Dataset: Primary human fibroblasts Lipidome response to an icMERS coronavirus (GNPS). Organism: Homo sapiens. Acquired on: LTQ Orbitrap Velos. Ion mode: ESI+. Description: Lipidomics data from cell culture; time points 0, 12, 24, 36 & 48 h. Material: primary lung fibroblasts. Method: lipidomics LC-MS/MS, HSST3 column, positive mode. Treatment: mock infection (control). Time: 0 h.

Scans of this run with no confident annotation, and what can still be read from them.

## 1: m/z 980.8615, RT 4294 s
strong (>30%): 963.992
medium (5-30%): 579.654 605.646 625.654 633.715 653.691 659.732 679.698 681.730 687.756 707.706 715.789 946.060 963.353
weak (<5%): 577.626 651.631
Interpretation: Ion formula probably C63H114NO6+.

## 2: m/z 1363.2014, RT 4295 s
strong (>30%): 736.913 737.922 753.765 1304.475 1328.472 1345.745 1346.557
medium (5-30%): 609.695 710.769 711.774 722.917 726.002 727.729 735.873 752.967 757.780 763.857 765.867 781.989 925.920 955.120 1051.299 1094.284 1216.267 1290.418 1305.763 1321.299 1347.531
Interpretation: Composition C94H156NO4+; not identified further. Another ion of the same compound would help confirm this. Much of the strong signal is not assigned to this ion.

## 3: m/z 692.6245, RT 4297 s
strong (>30%): 97.101 [C7H13+] 125.132 [C9H17+] 148.036 338.374 356.389 [C23H50NO+]
medium (5-30%): 109.100 [C8H13+] 261.750 469.713 606.469
Interpretation: Ion formula probably C43H82NO5+. A better scan would help confirm this.

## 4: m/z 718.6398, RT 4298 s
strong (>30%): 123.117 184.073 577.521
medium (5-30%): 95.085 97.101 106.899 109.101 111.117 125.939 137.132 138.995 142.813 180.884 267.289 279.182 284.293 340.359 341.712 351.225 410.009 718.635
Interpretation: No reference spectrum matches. Formula: undetermined. Low-mass fragments fit 137.132 C10H17+, 123.117 C9H15+, 111.117 C8H15+, 109.101 C8H13+, 97.101 C7H13+, 95.085 C7H11+.

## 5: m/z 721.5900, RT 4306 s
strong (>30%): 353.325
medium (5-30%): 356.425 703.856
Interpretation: Ion formula probably C49H78NaO2+. A better scan would help confirm this. Much of the strong signal is not assigned to this ion.

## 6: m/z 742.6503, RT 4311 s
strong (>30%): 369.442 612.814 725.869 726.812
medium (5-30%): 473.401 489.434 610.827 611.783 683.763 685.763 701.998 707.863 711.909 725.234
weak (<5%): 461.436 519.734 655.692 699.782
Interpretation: Ion formula probably C51H84NO2+. A better scan would help confirm this.

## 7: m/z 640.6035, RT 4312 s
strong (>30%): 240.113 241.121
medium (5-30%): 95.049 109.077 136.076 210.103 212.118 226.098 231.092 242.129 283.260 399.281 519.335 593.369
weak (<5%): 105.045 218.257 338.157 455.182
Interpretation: Ion formula probably C43H78NO2+. A better scan would help confirm this.

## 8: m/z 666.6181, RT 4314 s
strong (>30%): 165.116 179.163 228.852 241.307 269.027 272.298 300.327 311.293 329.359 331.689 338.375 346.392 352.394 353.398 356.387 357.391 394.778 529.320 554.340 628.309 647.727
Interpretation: Ion formula probably C45H80NO2+. A better scan would help confirm this.

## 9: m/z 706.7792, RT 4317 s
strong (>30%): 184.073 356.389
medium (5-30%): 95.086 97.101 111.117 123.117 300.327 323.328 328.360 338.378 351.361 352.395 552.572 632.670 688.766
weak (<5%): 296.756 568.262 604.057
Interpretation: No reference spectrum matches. Formula: undetermined. Precursor loses H2O to 688.766. Low-mass fragments fit 123.117 C9H15+, 111.117 C8H15+, 97.101 C7H13+, 95.086 C7H11+.

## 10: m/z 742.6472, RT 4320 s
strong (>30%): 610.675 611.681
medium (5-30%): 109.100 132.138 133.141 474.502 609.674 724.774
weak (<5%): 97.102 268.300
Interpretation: Ion formula probably C51H84NO2+. A better scan would help confirm this.

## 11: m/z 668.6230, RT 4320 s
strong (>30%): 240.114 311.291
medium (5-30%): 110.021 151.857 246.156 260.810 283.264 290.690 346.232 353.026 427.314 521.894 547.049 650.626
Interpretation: Ion formula probably C41H82NO5+. A better scan would help confirm this.

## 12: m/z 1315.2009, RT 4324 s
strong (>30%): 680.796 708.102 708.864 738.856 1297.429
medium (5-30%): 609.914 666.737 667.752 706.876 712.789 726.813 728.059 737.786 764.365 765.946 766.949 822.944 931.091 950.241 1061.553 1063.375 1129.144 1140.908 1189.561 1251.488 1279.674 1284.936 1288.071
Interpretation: Composition C90H156NO4+; not identified further. Another ion of the same compound would help confirm this. Much of the strong signal is not assigned to this ion.

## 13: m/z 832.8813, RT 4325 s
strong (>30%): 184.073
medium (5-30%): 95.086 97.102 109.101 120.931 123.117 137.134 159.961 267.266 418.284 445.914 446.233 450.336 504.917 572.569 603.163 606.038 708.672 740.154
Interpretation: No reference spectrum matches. Formula: undetermined. Low-mass fragments fit 137.134 C10H17+, 123.117 C9H15+, 109.101 C8H13+, 97.102 C7H13+, 95.086 C7H11+.

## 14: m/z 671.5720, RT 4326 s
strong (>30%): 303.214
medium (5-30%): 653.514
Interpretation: Composition C45H76NaO2+; not identified further. A better scan would help confirm this. Much of the strong signal is not assigned to this ion.

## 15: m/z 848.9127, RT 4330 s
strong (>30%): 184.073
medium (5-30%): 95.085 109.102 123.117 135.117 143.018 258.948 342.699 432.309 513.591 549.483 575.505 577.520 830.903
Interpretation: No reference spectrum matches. Formula: undetermined. Precursor loses H2O to 830.903. Low-mass fragments fit 135.117 C10H15+, 123.117 C9H15+, 109.102 C8H13+.

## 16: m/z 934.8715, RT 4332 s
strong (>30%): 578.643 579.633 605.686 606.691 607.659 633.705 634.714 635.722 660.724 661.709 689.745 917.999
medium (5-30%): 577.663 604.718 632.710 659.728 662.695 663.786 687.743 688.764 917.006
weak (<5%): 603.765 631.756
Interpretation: Ion formula probably C59H114NO6+. Class: Glycerolipids. The selected precursor is its M+2 isotope peak.

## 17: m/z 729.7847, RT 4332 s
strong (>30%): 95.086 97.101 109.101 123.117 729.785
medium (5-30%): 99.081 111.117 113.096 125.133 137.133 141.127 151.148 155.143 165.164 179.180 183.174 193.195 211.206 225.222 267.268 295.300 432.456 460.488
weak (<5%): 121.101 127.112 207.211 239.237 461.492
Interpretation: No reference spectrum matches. Tentative formulas, best first: C51H101O+ (score 0.65, explains 94%). If right, neutral C51H100O, [M+H]+. Under C51H101O+: peaks explained: 295.300 C20H39O+, 267.268 C18H35O+, 239.237 C16H31O+, 225.222 C15H29O+, 211.206 C14H27O+, 207.211 C15H27+, 193.195 C14H25+, 183.174 C12H23O+, 179.180 C13H23+, 165.164 C12H21+, 155.143 C10H19O+, 151.148 C11H19+, 141.127 C9H17O+, 137.133 C10H17+, 127.112 C8H15O+, 125.133 C9H17+, 123.117 C9H15+, 121.101 C9H13+, 113.096 C7H13O+, 111.117 C8H15+, 109.101 C8H13+, 99.081 C6H11O+, 97.101 C7H13+, 95.086 C7H11+.

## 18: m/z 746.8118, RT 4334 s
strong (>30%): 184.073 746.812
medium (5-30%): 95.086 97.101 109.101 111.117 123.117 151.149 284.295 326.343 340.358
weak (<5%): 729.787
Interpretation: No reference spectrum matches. Formula: undetermined. Low-mass fragments fit 151.149 C11H19+, 123.117 C9H15+, 111.117 C8H15+, 109.101 C8H13+, 97.101 C7H13+, 95.086 C7H11+.

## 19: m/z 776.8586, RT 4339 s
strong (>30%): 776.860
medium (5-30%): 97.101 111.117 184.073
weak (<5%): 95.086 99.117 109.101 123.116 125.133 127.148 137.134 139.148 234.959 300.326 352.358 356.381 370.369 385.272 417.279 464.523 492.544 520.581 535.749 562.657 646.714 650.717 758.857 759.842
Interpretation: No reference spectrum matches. Formula: undetermined. Low-mass fragments fit 139.148 C10H19+, 137.134 C10H17+, 127.148 C9H19+, 125.133 C9H17+, 111.117 C8H15+, 109.101 C8H13+, 99.117 C7H15+, 97.101 C7H13+, 95.086 C7H11+.
